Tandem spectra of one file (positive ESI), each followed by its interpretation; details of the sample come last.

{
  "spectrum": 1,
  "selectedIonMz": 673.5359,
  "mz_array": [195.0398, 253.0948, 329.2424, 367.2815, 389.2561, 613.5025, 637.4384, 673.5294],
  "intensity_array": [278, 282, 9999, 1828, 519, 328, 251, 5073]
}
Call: Formula candidates: C37H73N2O8+ (85% of fragment height). Observed at 3.3 min.

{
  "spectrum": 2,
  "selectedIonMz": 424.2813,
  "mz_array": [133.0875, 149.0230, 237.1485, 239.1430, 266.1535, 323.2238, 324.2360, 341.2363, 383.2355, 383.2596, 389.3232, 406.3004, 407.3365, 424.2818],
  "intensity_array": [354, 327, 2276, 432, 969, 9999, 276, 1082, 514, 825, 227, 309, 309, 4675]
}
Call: Formula candidates: C27H38NO3+ (68% of fragment height). Observed at 3.3 min.

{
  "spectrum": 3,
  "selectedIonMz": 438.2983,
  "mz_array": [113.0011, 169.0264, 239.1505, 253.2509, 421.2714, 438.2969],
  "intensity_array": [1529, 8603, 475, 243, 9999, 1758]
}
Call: Losses from the precursor: NH3 to 421.2714. Formula candidates: C21H45NO6P+ (88% of fragment height). Observed at 3.4 min.

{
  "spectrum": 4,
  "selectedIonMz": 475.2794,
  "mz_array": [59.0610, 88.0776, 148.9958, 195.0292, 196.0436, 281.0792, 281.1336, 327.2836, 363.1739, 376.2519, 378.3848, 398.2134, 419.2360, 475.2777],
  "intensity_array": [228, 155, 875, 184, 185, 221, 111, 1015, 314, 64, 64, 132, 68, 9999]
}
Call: Best ion formula, uncertain: C22H45NaO7P+. Another ion of the same compound would help confirm this. Observed at 3.4 min.

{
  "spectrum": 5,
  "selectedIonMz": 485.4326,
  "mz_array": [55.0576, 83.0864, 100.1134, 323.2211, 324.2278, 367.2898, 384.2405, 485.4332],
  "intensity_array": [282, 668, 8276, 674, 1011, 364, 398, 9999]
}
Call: Small ions: 100.1134 C6H14N+, 83.0864 C6H11+. Formula candidates: C28H57N2O4+ (46% of fragment height). Observed at 3.4 min.

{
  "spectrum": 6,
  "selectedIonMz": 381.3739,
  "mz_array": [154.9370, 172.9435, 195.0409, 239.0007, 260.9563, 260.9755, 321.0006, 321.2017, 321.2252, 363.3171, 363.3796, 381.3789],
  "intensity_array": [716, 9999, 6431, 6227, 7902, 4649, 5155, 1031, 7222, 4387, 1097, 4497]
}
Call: Best ion formula, uncertain: C25H49O2+. A better scan would help confirm this. Some main peaks are unassigned, so the spectrum may be mixed. Observed at 3.4 min.

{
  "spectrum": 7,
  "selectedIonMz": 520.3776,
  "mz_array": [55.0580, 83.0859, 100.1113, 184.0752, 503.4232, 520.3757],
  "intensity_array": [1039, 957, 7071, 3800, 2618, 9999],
  "annotation": ["", "C6H11+", "C6H14N+", "", "", "C27H55NO6P+ (precursor)"]
}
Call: Best ion formula, uncertain: C27H55NO6P+. A better scan would help confirm this. Observed at 3.4 min.

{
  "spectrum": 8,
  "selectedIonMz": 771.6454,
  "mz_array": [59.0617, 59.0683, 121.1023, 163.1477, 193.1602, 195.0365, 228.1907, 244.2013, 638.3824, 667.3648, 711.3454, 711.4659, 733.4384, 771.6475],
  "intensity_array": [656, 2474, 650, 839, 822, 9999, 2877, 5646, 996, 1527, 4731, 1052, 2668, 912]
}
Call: Small ions: 121.1023 C9H13+, 59.0617 C2H7N2+. Observed at 3.4 min.

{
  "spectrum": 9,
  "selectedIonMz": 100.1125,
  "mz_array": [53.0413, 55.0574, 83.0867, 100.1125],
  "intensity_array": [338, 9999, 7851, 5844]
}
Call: The ion is C6H14N+. Observed at 3.4 min.

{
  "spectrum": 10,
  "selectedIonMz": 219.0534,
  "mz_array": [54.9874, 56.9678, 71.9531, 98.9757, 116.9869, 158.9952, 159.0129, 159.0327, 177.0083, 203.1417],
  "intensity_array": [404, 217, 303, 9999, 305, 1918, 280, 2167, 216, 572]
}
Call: Reads as metal adduct ion. Observed at 3.4 min.

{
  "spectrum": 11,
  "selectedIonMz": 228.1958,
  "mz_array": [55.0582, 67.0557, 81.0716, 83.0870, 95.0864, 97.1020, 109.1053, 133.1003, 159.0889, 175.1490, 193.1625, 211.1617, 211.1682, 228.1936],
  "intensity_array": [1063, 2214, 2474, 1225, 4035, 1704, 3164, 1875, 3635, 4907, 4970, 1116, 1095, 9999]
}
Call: Small ions: 97.1020 C7H13+, 95.0864 C7H11+, 83.0870 C6H11+, 67.0557 C5H7+. Observed at 3.4 min.

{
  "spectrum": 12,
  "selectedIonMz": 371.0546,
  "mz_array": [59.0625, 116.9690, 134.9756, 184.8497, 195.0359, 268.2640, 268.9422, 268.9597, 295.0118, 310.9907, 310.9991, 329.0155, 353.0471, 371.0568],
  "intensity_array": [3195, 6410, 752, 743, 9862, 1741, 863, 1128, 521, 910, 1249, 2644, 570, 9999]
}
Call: Best ion formula, uncertain: C22H11O6+. May be an in-source fragment. Some main peaks are unassigned, so the spectrum may be mixed. Observed at 3.4 min.

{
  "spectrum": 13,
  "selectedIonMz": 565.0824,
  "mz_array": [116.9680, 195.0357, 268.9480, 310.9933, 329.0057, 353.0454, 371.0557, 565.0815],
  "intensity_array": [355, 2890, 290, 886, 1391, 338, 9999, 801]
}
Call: Formula candidates: C16H27N2O16P2+ (94% of fragment height); C27H22N2O8PS+ (100% of fragment height). Observed at 3.5 min.

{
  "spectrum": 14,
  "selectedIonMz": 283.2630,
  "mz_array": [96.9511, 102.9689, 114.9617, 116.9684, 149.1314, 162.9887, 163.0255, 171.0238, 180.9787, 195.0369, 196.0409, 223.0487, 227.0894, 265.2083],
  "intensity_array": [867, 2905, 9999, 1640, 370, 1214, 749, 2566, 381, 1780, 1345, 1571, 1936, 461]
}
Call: Best ion formula, uncertain: C18H35O2+. Some main peaks are unassigned, so the spectrum may be mixed. Observed at 3.5 min.

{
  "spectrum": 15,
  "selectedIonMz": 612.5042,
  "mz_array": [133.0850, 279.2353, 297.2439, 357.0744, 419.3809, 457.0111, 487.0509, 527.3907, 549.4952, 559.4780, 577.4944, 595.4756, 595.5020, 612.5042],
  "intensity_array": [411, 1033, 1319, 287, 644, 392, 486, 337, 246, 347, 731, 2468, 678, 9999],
  "annotation": ["", "", "C18H33O3+", "", "", "", "", "", "", "", "", "C32H67O9+ (loss of NH3)", "", "C32H70NO9+ (precursor)"]
}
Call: Best ion formula, uncertain: C32H70NO9+. A better scan would help confirm this. Observed at 3.5 min.

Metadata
Organism: Homo sapiens
Clinical group: bipolar disorder (type I)
Method: positive mode QTOF
Material: fasted plasma
Study: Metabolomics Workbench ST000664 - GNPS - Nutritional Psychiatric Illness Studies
